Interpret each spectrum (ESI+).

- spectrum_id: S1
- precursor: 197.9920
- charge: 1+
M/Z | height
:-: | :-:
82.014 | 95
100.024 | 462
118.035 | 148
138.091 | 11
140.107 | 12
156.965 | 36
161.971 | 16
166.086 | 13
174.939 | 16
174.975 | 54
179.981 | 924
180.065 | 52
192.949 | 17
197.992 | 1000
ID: Precursor loses H2O to 179.981, SO3 to 118.035. Elutes at 0.8 min.

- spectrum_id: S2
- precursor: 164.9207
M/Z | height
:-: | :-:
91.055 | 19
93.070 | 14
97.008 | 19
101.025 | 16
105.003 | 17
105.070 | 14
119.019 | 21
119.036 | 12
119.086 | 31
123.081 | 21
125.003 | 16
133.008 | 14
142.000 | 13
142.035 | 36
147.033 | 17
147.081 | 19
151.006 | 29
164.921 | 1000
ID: Not annotated. Elutes at 0.8 min.

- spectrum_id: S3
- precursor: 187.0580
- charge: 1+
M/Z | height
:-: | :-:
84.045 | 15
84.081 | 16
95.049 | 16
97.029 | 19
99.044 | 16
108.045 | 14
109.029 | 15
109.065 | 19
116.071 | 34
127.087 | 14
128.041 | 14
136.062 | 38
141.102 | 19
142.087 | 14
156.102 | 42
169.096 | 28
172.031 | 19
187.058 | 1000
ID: Fragments with one fitting formula: 136.062 C5H6N5+, 108.045 C6H6NO+, 84.045 C4H6NO+. Often a marker: 136.062 (protonated adenine), 84.045 (glutamate or glutamine fragment); isomers are possible. Elutes at 0.9 min.

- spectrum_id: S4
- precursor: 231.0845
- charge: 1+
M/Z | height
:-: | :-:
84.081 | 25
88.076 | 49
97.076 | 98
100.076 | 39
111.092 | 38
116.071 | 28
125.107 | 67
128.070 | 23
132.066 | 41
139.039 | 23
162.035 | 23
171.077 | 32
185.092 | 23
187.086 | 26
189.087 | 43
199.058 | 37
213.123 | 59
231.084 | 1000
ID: Precursor loses CH4O to 199.058. Fragments with one fitting formula: 171.077 C7H11N2O3+, 139.039 C7H7O3+, 128.070 C6H10NO2+, 111.092 C6H11N2+, 100.076 C5H10NO+, 97.076 C5H9N2+, 88.076 C4H10NO+, 84.081 C5H10N+. Often a marker: 84.081 (lysine or pipecolate immonium); isomers are possible. Elutes at 0.9 min.

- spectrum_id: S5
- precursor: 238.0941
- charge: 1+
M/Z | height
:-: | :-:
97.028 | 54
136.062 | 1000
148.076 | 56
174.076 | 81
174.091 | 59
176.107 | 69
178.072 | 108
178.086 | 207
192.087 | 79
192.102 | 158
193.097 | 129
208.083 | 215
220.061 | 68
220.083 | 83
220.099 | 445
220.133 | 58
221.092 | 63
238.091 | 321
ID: Best ion formula, uncertain: C9H12N5O3+. Estimated probability 0.56. Elutes at 0.9 min.
Annotated peaks: 238.091 C9H12N5O3+ precursor | 220.083 C9H10N5O2+ (loss of H2O) | 208.083 C8H10N5O2+ (loss of CH2O) | 193.097 C8H11N5O+• | 192.087 C8H10N5O+ (loss of CH2O2) | 178.072 C7H8N5O+ (loss of C2H4O2) | 136.062 C5H6N5+ (loss of C4H6O3) | 97.028 C5H5O2+ (loss of C4H7N5O)

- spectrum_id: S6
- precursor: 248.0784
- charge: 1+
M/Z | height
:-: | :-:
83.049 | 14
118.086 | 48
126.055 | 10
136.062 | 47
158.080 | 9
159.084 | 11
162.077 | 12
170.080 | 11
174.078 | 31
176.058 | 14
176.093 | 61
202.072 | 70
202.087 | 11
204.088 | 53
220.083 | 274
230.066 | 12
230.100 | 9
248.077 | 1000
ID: [M+H-H2O]+ of C10H11N5O4; best candidate, uncertain: 2-(7H-purin-6-ylamino)pentanedioic acid, O=C(O)CCC(Nc1ncnc2nc[nH]c12)C(=O)O. Estimated probability 0.53. Elutes at 0.9 min.
Annotated peaks: 248.077 C10H10N5O3+ precursor | 220.083 C9H10N5O2+ (loss of CO) | 204.088 C9H10N5O+ (loss of CO2) | 202.072 C9H8N5O+ (loss of CH2O2) | 176.093 C8H10N5+ (loss of C2O3) | 174.078 C8H8N5+ (loss of C2H2O3) | 162.077 C7H8N5+ (loss of C3H2O3) | 136.062 C5H6N5+ (loss of C5H4O3) | 83.049 C5H7O+ (loss of C5H3N5O2)
Candidates for C10H11N5O4 [M+H-H2O]+, with the chance of each: 2-(7H-purin-6-ylamino)pentanedioic acid, O=C(O)CCC(Nc1ncnc2nc[nH]c12)C(=O)O 0.53 | not listed 0.47

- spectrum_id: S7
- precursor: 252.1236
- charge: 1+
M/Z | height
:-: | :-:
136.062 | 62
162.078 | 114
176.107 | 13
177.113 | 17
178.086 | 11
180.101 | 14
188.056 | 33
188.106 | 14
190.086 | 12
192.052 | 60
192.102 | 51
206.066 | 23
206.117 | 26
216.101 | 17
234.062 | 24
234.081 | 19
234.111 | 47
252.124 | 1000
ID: Best ion formula, uncertain: C13H18NO4+. This scan alone may not settle the call. Elutes at 0.9 min.

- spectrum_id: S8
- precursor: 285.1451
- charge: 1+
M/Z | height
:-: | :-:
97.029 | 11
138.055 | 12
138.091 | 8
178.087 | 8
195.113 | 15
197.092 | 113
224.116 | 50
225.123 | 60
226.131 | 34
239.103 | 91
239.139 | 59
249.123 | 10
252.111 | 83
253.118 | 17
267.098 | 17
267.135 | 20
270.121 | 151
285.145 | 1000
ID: Likely Palythene, CC=CNC1=C(OC)C(=NCC(=O)O)CC(O)(CO)C1 (C13H20N2O5, [M+H]+). Estimated probability 0.76. Elutes at 0.9 min.
Annotated peaks: 285.145 C13H21N2O5+ precursor | 270.121 C12H18N2O5+• | 253.118 C12H17N2O4+ (loss of CH4O) | 252.111 C12H16N2O4+• | 249.123 C13H17N2O3+ (loss of 2 H2O) | 239.139 C12H19N2O3+ (loss of CH2O2) | 239.103 C11H15N2O4+ (loss of C2H6O) | 226.131 C11H18N2O3+• | 225.123 C11H17N2O3+ (*N=C1CC(O)(CO)CC(NC=CC)=C1OC) | 224.116 C11H16N2O3+• | 197.092 C9H13N2O3+ (loss of C4H8O2) | 195.113 C10H15N2O2+ (loss of C3H6O3) | 178.087 C10H12NO2+ (loss of C3H9NO3) | 138.091 C8H12NO+ (loss of C5H9NO4) | 138.055 C7H8NO2+ (loss of C6H13NO3) | 97.029 C5H5O2+ (loss of C8H16N2O3)
Candidates for C13H20N2O5 [M+H]+, with the chance of each: Palythene, CC=CNC1=C(OC)C(=NCC(=O)O)CC(O)(CO)C1 0.76 | not listed 0.24

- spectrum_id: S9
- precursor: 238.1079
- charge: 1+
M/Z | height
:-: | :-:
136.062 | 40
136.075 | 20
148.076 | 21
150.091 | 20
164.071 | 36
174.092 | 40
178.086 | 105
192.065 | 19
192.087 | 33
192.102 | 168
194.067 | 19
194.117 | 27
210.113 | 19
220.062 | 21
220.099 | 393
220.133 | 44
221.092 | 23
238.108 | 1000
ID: The ion is C12H16NO4+. Elutes at 0.9 min.

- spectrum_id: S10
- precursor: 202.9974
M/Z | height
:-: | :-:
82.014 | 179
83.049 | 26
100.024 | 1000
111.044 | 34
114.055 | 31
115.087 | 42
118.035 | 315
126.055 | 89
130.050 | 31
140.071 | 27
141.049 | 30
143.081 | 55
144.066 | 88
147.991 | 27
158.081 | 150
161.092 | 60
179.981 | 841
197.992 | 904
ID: Unassigned. Elutes at 0.9 min.

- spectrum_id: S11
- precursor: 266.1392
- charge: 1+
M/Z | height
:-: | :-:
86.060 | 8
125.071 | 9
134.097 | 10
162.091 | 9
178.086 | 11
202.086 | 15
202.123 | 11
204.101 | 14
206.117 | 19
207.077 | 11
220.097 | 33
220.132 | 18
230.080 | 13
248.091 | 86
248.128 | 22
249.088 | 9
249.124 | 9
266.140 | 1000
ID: The ion is C14H20NO4+. Elutes at 0.9 min.

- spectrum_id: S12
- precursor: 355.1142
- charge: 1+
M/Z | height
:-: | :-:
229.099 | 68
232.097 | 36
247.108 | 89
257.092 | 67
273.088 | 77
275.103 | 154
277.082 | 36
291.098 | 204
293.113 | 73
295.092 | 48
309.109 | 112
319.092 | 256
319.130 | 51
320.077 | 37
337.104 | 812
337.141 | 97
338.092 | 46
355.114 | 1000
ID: C15H19N2O8+; most likely C15H18N2O8 as [M+H]+. No structure assigned. Estimated probability 0.87. Elutes at 1.0 min.
Annotated peaks: 355.114 C15H19N2O8+ precursor | 337.104 C15H17N2O7+ (loss of H2O) | 320.077 C15H14NO7+ (loss of H2O + NH3) | 319.092 C15H15N2O6+ (loss of 2 H2O) | 309.109 C14H17N2O6+ (loss of CH2O2) | 295.092 C13H15N2O6+ (loss of C2H4O2) | 293.113 C14H17N2O5+ (loss of CH2O3) | 291.098 C14H15N2O5+ (loss of CH2O2 + H2O) | 277.082 C13H13N2O5+ (loss of C2H6O3) | 275.103 C14H15N2O4+ (loss of CH4O4) | 273.088 C14H13N2O4+ (loss of CH6O4) | 257.092 C14H13N2O3+ (loss of CH6O5) | 247.108 C13H15N2O3+ (loss of C2H4O5) | 232.097 C13H14NO3+ (loss of C2H5NO5)
Candidates for C15H18N2O8 [M+H]+, with the chance of each: O=C(O)CCCC(NC=CC1=CC(C(=O)O)=NC(C(=O)O)C1)C(=O)O (in silico) 0.08 | Nc1c(CC(=O)O)c(N)c(CC(=O)O)c(CC(=O)O)c1CCC(=O)O 0.04 | Nc1c(CCC(=O)O)c(CC(=O)O)c(N)c(CC(=O)O)c1CC(=O)O 0.03 | not listed 0.85

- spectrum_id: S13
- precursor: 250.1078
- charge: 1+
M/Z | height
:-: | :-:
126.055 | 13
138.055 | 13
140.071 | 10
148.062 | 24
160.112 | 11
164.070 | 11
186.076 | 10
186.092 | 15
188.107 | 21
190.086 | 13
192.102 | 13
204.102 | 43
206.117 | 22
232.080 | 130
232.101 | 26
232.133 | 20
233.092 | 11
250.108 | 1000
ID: Best ion formula, uncertain: C13H16NO4+. Elutes at 1.0 min.

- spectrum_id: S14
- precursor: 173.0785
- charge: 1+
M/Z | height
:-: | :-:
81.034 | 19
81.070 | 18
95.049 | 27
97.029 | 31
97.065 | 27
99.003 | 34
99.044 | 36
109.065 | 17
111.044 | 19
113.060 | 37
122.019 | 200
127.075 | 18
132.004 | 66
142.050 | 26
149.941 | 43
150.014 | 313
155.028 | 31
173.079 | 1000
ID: Best ion formula, uncertain: C6H14NaO4+. Elutes at 1.1 min.

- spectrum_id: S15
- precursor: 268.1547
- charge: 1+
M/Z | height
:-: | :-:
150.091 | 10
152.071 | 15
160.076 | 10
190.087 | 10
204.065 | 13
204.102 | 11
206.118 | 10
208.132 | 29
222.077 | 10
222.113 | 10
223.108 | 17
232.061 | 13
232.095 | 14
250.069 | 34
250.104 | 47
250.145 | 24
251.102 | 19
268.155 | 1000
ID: Best ion formula, uncertain: C14H22NO4+. This scan alone may not settle the call. Elutes at 1.1 min.

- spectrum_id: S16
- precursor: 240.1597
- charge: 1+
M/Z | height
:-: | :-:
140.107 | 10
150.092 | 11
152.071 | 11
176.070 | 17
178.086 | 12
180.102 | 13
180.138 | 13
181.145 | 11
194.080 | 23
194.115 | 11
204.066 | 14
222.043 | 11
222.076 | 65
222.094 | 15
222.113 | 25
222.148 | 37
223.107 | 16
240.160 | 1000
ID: Best ion formula, uncertain: C13H22NO3+. This scan alone may not settle the call. Elutes at 1.1 min.

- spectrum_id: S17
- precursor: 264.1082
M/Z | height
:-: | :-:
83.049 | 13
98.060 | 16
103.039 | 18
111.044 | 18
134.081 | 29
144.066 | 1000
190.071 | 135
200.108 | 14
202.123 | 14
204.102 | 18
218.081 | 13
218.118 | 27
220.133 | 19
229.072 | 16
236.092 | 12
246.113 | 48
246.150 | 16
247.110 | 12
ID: C10H18NO7+; most likely C10H17NO7 as [M+H]+. No structure assigned. Estimated probability 0.78. Elutes at 1.3 min.
Annotated peaks: 190.071 C7H12NO5+ (loss of C3H6O2) | 144.066 C6H10NO3+ (loss of C4H8O4)
Candidates for C10H17NO7 [M+H]+, with the chance of each: CC(O)C(NC(CCCC(=O)O)C(=O)O)C(=O)O 0.10 | 2-acetamido-5-(2,3-dihydroxypropoxy)-5-oxopentanoic acid, CC(=O)NC(CCC(=O)OCC(O)CO)C(=O)O 0.08 | not listed 0.82

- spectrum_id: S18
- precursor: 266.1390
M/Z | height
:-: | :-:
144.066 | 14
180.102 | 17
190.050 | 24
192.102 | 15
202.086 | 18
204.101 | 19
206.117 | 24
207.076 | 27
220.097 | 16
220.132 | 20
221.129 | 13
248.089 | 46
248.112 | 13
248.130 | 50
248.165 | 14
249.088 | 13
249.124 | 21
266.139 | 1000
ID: Best ion formula, uncertain: C14H20NO4+. This scan alone may not settle the call. Estimated probability 0.85. Elutes at 1.3 min.
Annotated peaks: 266.139 C14H20NO4+ precursor | 220.097 C12H14NO3+ (loss of C2H6O) | 206.117 C12H16NO2+ (loss of C2H4O2) | 204.101 C12H14NO2+ (loss of C2H6O2) | 202.086 C12H12NO2+ (loss of C2H8O2) | 192.102 C11H14NO2+ (loss of C3H6O2) | 180.102 C10H14NO2+ (loss of C4H6O2) | 144.066 C6H10NO3+ (loss of C8H10O)

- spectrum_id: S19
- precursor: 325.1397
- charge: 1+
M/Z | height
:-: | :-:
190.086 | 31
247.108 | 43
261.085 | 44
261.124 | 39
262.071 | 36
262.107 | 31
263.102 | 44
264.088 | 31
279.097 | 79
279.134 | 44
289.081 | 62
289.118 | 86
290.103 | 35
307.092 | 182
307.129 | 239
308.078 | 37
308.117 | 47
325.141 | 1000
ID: C15H21N2O6+; most likely C15H20N2O6 as [M+H]+. No structure assigned. Estimated probability 0.73. Elutes at 1.3 min.
Annotated peaks: 325.141 C15H21N2O6+ precursor | 307.129 C15H19N2O5+ (loss of H2O) | 290.103 C15H16NO5+ (loss of H2O + NH3) | 289.118 C15H17N2O4+ (loss of 2 H2O) | 279.134 C14H19N2O4+ (loss of CH2O2) | 279.097 C13H15N2O5+ (loss of C2H6O) | 263.102 C13H15N2O4+ (loss of C2H6O2) | 262.107 C14H16NO4+ (loss of CH5NO2) | 262.071 C13H12NO5+ (loss of C2H9NO) | 261.124 C14H17N2O3+ (loss of CH2O2 + H2O) | 247.108 C13H15N2O3+ (loss of C2H6O3) | 190.086 C11H12NO2+ (loss of C4H9NO4)

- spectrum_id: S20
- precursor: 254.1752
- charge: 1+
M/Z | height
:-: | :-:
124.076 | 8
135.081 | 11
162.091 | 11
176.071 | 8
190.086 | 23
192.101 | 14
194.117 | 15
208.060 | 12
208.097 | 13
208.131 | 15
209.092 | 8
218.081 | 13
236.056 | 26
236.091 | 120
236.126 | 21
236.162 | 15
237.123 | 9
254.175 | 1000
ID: Best ion formula, uncertain: C14H24NO3+. This spectrum alone may not be enough to confirm it. Elutes at 1.4 min.

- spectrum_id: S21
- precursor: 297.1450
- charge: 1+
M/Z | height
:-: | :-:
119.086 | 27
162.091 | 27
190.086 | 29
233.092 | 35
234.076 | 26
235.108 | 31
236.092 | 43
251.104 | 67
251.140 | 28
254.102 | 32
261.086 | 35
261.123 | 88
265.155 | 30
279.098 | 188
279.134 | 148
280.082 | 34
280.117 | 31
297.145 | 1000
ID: Best ion formula, uncertain: C14H21N2O5+. This ion alone may not settle the call. Estimated probability 0.86. Elutes at 1.4 min.
Annotated peaks: 297.145 C14H21N2O5+ precursor | 280.117 C14H18NO5+ (loss of NH3) | 279.134 C14H19N2O4+ (loss of H2O) | 261.123 C14H17N2O3+ (loss of 2 H2O) | 254.102 C12H16NO5+ (loss of C2H5N) | 251.140 C13H19N2O3+ (loss of CH2O2) | 236.092 C12H14NO4+ (loss of C2H7NO) | 235.108 C12H15N2O3+ (loss of C2H6O2) | 234.076 C12H12NO4+ (loss of C2H9NO) | 233.092 C12H13N2O3+ (loss of C2H8O2) | 190.086 C11H12NO2+ (loss of C3H9NO3) | 162.091 C10H12NO+ (loss of C4H9NO4) | 119.086 C9H11+ (loss of C5H10N2O5)

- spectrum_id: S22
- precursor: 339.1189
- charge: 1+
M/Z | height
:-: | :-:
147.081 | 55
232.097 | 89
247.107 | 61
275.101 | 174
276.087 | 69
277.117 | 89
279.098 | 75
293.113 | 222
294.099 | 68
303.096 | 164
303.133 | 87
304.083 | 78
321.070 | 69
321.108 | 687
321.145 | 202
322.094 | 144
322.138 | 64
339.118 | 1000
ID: C15H19N2O7+; most likely C15H18N2O7 as [M+H]+. No structure assigned. Estimated probability 0.86. Elutes at 1.4 min.
Annotated peaks: 339.118 C15H19N2O7+ precursor | 321.108 C15H17N2O6+ (loss of H2O) | 293.113 C14H17N2O5+ (loss of CH2O2) | 279.098 C13H15N2O5+ (loss of C2H4O2) | 276.087 C14H14NO5+ (loss of CH5NO2) | 275.101 C11H17NO7+• | 247.107 C13H15N2O3+ (loss of C2H4O4) | 232.097 C13H14NO3+ (loss of C2H5NO4) | 147.081 C10H11O+ (loss of C5H8N2O6)

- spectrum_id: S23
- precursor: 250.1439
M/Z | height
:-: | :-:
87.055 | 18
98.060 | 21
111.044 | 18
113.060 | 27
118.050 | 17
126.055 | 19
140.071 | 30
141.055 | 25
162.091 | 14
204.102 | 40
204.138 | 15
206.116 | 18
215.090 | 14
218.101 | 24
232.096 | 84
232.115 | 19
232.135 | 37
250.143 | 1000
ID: The ion is C14H20NO3+. This scan alone may not settle the call. Estimated probability 0.98. Elutes at 1.4 min.
Annotated peaks: 250.143 C14H20NO3+ precursor | 204.138 C13H18NO+ (loss of CH2O2) | 204.102 C12H14NO2+ (loss of C2H6O) | 162.091 C10H12NO+ (loss of C4H8O2) | 141.055 C7H9O3+ (loss of C7H11N) | 140.071 C7H10NO2+ (loss of C7H10O) | 126.055 C6H8NO2+ (loss of C8H12O) | 118.050 C4H8NO3+ (loss of C10H12) | 113.060 C6H9O2+ (loss of C8H11NO) | 111.044 C6H7O2+ (loss of C8H13NO) | 98.060 C5H8NO+ (loss of C9H12O2)

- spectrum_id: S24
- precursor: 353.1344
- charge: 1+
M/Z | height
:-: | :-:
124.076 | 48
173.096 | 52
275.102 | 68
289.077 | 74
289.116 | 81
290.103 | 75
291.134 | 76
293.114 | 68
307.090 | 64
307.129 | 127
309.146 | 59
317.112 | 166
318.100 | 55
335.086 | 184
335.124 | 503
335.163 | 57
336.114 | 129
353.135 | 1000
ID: Best ion formula, uncertain: C16H21N2O7+. Estimated probability 0.60. Elutes at 1.5 min.
Annotated peaks: 353.135 C16H21N2O7+ precursor | 335.124 C16H19N2O6+ (loss of H2O) | 307.129 C15H19N2O5+ (loss of CH2O2) | 293.114 C14H17N2O5+ (loss of C2H4O2) | 291.134 C15H19N2O4+ (loss of CH2O3) | 290.103 C15H16NO5+ (loss of CH5NO2) | 289.116 C12H19NO7+• | 275.102 C14H15N2O4+ (loss of C2H6O3) | 173.096 C12H13O+ (loss of C4H8N2O6) | 124.076 C7H10NO+

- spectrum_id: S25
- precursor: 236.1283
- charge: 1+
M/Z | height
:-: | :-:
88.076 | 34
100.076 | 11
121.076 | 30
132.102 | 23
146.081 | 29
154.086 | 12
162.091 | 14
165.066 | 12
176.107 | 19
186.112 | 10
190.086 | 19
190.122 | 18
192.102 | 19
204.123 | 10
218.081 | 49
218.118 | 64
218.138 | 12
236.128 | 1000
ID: C13H18NO3+; most likely C13H17NO3 as [M+H]+. No structure assigned. Estimated probability 0.71. Elutes at 1.5 min.
Annotated peaks: 236.128 C13H18NO3+ precursor | 218.118 C13H16NO2+ (loss of H2O) | 192.102 C11H14NO2+ (loss of C2H4O) | 190.122 C12H16NO+ (loss of CH2O2) | 190.086 C11H12NO2+ (loss of C2H6O) | 186.112 C9H16NO3+ (loss of C4H2) | 176.107 C11H14NO+ (loss of C2H4O2) | 162.091 C10H12NO+ (loss of C3H6O2) | 154.086 C8H12NO2+ (loss of C5H6O) | 146.081 C6H12NO3+ (loss of C7H6) | 132.102 C6H14NO2+ (loss of C7H4O) | 100.076 C5H10NO+ (loss of C8H8O2) | 88.076 C4H10NO+ (loss of C9H8O2)

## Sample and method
Source given for the study: environmental samples
MS platform: Q Exactive
Study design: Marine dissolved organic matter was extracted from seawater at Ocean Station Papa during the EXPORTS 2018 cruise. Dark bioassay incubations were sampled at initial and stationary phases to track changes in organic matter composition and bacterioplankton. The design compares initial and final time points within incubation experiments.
Time: initial
Setting: dark incubation experiment
Material: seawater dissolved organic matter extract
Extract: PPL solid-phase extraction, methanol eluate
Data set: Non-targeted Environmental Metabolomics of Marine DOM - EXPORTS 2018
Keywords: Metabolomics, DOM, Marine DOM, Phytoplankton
